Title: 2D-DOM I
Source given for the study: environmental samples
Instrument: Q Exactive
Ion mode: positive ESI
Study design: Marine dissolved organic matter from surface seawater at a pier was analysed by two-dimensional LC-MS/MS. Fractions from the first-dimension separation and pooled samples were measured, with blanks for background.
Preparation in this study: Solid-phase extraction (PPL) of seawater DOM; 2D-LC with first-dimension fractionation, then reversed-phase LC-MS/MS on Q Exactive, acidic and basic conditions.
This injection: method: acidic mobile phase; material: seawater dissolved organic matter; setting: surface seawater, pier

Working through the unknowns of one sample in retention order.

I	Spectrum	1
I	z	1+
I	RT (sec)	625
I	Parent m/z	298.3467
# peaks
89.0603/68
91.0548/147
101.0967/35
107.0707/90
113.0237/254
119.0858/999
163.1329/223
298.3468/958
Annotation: The ion is C20H44N+.

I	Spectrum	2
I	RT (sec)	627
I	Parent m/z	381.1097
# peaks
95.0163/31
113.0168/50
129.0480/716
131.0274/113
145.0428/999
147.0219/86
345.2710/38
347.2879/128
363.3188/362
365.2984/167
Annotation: Best ion formula, uncertain: C20H22KO5+. Another ion of the same compound would help confirm this.

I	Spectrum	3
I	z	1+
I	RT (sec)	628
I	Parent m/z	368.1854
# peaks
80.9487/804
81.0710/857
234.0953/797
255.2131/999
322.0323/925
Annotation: Best ion formula, uncertain: C22H26NO4+.

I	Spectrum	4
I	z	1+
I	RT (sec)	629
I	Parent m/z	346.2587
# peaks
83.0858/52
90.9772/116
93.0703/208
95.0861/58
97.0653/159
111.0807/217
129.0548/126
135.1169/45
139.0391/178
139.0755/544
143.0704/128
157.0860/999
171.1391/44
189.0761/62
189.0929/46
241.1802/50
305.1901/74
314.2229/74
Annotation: Best ion formula, uncertain: C18H36NO5+.
Fragment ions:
241.1802 C14H25O3+
189.0761 C8H13O5+
171.1391 C10H19O2+
157.0860 C8H13O3+
143.0704 C7H11O3+
139.0755 C8H11O2+
139.0391 C7H7O3+
135.1169 C10H15+
129.0548 C6H9O3+
111.0807 C7H11O+
97.0653 C6H9O+
95.0861 C7H11+
93.0703 C7H9+
83.0858 C6H11+

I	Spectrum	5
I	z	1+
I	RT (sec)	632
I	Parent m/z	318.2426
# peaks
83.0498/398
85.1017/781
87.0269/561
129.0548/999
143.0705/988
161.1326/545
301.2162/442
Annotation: The ion is C20H32NO2+.

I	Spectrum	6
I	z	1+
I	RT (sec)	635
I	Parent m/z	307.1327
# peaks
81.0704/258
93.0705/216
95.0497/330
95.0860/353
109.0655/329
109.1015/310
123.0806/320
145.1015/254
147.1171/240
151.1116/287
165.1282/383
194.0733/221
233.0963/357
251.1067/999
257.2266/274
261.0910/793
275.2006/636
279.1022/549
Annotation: Neutral losses: C2H4 to 279.1022, C2H6O to 261.0910. By mass alone: 165.1282 C11H17O+, 145.1015 C11H13+, 123.0806 C8H11O+, 109.1015 C8H13+, 109.0655 C7H9O+, 95.0860 C7H11+, 95.0497 C6H7O+, 93.0705 C7H9+, 81.0704 C6H9+.

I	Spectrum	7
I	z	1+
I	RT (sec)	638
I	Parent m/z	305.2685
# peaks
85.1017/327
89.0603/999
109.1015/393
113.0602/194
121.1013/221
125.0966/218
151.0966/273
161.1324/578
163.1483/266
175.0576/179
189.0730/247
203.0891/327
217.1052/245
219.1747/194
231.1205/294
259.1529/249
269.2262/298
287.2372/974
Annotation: Best ion formula, uncertain: C17H37O4+.
Ranked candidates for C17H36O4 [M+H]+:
2-[2-(2-undecoxyethoxy)ethoxy]ethanol, CCCCCCCCCCCOCCOCCOCCO, p=20%
2-[2-[2-(3-methyldecoxy)ethoxy]ethoxy]ethanol, CCCCCCCC(C)CCOCCOCCOCCO, p=4%
other, p=76%
Fragment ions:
163.1483 C12H19+
161.1324 C12H17+
151.0966 C6H15O4+
125.0966 C8H13O+
121.1013 C9H13+
113.0602 C6H9O2+
109.1015 C8H13+
85.1017 C6H13+

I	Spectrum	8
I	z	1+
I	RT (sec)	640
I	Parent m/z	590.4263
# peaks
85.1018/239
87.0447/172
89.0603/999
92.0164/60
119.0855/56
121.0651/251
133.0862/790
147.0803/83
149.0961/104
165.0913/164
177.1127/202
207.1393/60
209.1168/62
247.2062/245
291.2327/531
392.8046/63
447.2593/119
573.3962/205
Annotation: [M+NH4]+ of C31H56O9; a weak lead is CCCCCCCCCc1ccc(OCCOCCOCCOCCOCCOCCOCCOCCO)cc1 or something close to it.
Ranked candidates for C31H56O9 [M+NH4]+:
CCCCCCCCCc1ccc(OCCOCCOCCOCCOCCOCCOCCOCCO)cc1, p=30%
CCCCCCC(C)(C)c1ccc(OCCOCCOCCOCCOCCOCCOCCOCCO)cc1, p=20%
other, p=50%
Fragment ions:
447.2593 C22H39O9+
291.2327 C19H31O2+
247.2062 C17H27O+
209.1168 C12H17O3+
207.1393 C13H19O2+
165.0913 C10H13O2+
149.0961 C10H13O+
147.0803 C10H11O+
121.0651 C8H9O+
119.0855 C9H11+
87.0447 C4H7O2+
85.1018 C6H13+

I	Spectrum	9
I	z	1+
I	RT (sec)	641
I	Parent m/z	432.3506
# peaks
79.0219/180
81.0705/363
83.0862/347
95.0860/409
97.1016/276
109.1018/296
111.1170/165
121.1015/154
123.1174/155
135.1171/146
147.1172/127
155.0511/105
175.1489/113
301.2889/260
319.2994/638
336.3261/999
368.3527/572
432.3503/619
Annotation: Best ion formula, uncertain: C24H50NO3S+.
Fragment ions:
432.3503 precursor
368.3527 C23H46NO2+ loss of CH4OS
336.3261 C22H42NO+ loss of C2H8O2S
319.2994 C22H39O+
301.2889 C22H37+
175.1489 C13H19+
147.1172 C11H15+
135.1171 C10H15+
123.1174 C9H15+
121.1015 C9H13+
111.1170 C8H15+
109.1018 C8H13+
97.1016 C7H13+
95.0860 C7H11+
83.0862 C6H11+
81.0705 C6H9+
79.0219 C2H7OS+

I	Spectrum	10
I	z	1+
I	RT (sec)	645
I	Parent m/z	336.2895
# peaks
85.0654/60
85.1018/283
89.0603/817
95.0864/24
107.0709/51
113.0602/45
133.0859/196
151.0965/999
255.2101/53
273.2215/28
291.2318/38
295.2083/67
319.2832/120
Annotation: The ion is C21H38NO2+. A better scan would help confirm this.

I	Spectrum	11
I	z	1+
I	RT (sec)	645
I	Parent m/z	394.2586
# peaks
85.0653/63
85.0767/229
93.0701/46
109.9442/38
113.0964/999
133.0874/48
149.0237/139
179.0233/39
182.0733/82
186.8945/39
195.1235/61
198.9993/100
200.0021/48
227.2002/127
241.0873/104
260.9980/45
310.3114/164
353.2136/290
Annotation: Likely formula C22H32O5 ([M+NH4]+, ion C22H36NO5+).
Fragment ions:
227.2002 C14H27O2+
195.1235 C8H19O5+
149.0237 C8H5O3+
113.0964 C7H13O+
93.0701 C7H9+
85.0653 C5H9O+

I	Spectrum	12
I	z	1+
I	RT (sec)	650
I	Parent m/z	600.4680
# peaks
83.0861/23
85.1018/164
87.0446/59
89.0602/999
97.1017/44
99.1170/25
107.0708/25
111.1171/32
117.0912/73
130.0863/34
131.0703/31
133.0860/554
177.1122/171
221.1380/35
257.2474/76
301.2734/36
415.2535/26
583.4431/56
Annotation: [M+NH4]+ of C30H62O10; a weak lead is CCCCCCCCCCOCC(C)OCC(C)OCCOCCOCCOCCOCCOCCOCCO or something close to it.
Ranked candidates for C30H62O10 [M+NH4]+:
CCCCCCCCCCOCC(C)OCC(C)OCCOCCOCCOCCOCCOCCOCCO, p=50%
Polidocanol, CCCCCCCCCCCCOCCOCCOCCOCCOCCOCCOCCOCCOCCO, p=3%
other, p=47%
Fragment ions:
583.4431 C30H63O10+ loss of NH3
257.2474 C16H33O2+
177.1122 C8H17O4+
133.0860 C6H13O3+
117.0912 C6H13O2+
97.1017 C7H13+
89.0602 C4H9O2+
87.0446 C4H7O2+
85.1018 C6H13+

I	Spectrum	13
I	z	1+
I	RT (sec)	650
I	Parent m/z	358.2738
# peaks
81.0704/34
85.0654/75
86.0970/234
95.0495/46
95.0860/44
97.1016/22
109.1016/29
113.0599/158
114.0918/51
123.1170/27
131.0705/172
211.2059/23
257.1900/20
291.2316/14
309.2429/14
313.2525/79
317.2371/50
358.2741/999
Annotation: Neutral losses: CH3NO to 313.2525. By mass alone: 131.0705 C6H11O3+, 123.1170 C9H15+, 114.0918 C6H12NO+, 113.0599 C6H9O2+, 109.1016 C8H13+, 97.1016 C7H13+, 95.0860 C7H11+, 95.0495 C6H7O+, 86.0970 C5H12N+, 85.0654 C5H9O+, 81.0704 C6H9+. Possible markers: 86.0970 (leucine or isoleucine immonium).

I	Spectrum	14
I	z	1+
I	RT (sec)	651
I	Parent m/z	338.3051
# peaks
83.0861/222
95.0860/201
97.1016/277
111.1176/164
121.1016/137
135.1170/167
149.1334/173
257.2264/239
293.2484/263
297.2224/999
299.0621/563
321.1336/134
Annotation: The ion is C21H40NO2+.
Fragment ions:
293.2484 C19H33O2+ loss of C2H7N
257.2264 C19H29+ loss of C2H11NO2
149.1334 C11H17+
135.1170 C10H15+
121.1016 C9H13+
111.1176 C8H15+
97.1016 C7H13+
95.0860 C7H11+
83.0861 C6H11+

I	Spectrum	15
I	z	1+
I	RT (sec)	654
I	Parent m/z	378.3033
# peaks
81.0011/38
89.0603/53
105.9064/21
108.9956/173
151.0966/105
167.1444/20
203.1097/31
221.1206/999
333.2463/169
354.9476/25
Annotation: Neutral losses: C2H7N to 333.2463. By mass alone: 89.0603 C4H9O2+. Candidate ion formulas, none certain: C20H44NO3S+, score 0.36.

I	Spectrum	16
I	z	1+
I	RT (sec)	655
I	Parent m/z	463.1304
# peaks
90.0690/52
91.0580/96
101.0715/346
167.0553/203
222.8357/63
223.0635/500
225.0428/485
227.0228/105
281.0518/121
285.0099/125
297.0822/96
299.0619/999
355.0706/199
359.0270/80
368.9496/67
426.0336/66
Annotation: By mass alone: 101.0715 C4H9N2O+. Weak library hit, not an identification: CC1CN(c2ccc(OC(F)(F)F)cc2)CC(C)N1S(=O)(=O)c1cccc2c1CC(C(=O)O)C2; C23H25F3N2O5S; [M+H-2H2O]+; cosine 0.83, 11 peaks.

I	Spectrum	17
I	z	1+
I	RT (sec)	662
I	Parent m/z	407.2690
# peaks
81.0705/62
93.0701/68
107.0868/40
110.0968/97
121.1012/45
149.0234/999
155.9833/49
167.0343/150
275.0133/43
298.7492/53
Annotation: By mass alone: 110.0968 C7H12N+, 93.0701 C7H9+, 81.0705 C6H9+.

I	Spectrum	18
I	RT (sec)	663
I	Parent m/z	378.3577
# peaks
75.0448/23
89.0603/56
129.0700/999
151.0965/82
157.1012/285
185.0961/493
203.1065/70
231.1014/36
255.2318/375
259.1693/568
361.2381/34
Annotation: Best ion formula, uncertain: C21H48NO4+. A better scan would help confirm this.

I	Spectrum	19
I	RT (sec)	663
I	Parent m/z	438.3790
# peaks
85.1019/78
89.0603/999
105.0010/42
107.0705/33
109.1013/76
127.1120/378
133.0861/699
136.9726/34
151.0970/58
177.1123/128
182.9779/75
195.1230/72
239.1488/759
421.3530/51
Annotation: Likely formula C23H48O6 ([M+NH4]+, ion C23H52NO6+). Likely class: Organooxygen compounds.
Ranked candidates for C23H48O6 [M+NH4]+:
2-[2-[2-[2-(2-tridecoxyethoxy)ethoxy]ethoxy]ethoxy]ethanol, CCCCCCCCCCCCCOCCOCCOCCOCCOCCO, p=13%
CCCCCCCCCCCC(C)OCCOCCOCCOCCOCCO (in silico), p=8%
CCCCCCCC(CCCCC)OCCOCCOCCOCCOCCO, p=3%
other, p=76%
Fragment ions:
421.3530 C23H49O6+ loss of NH3
239.1488 C10H23O6+
195.1230 C8H19O5+
151.0970 C6H15O4+
127.1120 C8H15O+
109.1013 C8H13+
85.1019 C6H13+

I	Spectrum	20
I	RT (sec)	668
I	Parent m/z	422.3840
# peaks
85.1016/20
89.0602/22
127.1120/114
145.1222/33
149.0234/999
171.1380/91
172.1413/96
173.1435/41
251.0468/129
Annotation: Best ion formula, uncertain: C23H52NO5+.

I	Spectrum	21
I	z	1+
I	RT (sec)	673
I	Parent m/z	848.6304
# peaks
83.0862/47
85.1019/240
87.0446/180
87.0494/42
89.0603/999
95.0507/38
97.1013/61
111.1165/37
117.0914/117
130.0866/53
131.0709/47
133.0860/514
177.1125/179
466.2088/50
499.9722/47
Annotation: Likely formula C42H86O15 ([M+NH4]+, ion C42H90NO15+).
Ranked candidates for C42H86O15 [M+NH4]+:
CCCCCCCCCCCCCCOCCOCCOCCOCCOCCOCCOCCOCCOCCOCCOCCOCCOCCOCCO, p=47%
other, p=53%
Fragment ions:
177.1125 C8H17O4+
133.0860 C6H13O3+
131.0709 C6H11O3+
117.0914 C6H13O2+
97.1013 C7H13+
89.0603 C4H9O2+
87.0446 C4H7O2+
85.1019 C6H13+
83.0862 C6H11+

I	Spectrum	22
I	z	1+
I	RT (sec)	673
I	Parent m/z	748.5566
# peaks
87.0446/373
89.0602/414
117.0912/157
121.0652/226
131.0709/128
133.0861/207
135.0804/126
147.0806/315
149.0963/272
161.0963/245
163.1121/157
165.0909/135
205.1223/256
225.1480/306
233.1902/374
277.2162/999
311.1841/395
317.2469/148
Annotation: Likely formula C40H74O11 ([M+NH4]+, ion C40H78NO11+).
Fragment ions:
317.2469 C21H33O2+
277.2162 C18H29O2+
233.1902 C16H25O+
225.1480 C13H21O3+
205.1223 C13H17O2+
165.0909 C10H13O2+
163.1121 C11H15O+
161.0963 C11H13O+
149.0963 C10H13O+
147.0806 C10H11O+
135.0804 C9H11O+
131.0709 C6H11O3+
121.0652 C8H9O+
117.0912 C6H13O2+
87.0446 C4H7O2+

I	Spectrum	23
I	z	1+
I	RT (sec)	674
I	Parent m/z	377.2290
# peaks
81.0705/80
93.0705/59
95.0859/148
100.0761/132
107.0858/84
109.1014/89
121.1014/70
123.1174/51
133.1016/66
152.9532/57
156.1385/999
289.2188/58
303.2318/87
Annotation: By mass alone: 133.1016 C10H13+, 123.1174 C9H15+, 121.1014 C9H13+, 109.1014 C8H13+, 107.0858 C8H11+, 100.0761 C5H10NO+, 95.0859 C7H11+, 93.0705 C7H9+, 81.0705 C6H9+. Candidate ion formulas, none certain: C17H33N2O7+, score 0.35.

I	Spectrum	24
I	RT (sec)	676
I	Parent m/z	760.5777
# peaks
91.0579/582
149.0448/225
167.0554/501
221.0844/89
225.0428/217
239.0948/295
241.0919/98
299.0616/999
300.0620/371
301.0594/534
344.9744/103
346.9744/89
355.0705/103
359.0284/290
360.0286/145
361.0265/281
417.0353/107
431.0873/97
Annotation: Likely siloxane background ion.

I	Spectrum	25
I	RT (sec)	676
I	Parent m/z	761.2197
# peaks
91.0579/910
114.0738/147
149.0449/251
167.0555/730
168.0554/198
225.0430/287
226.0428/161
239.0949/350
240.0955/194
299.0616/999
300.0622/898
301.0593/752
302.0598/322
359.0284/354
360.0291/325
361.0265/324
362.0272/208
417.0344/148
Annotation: By mass alone: 168.0554 C10H6N3+.
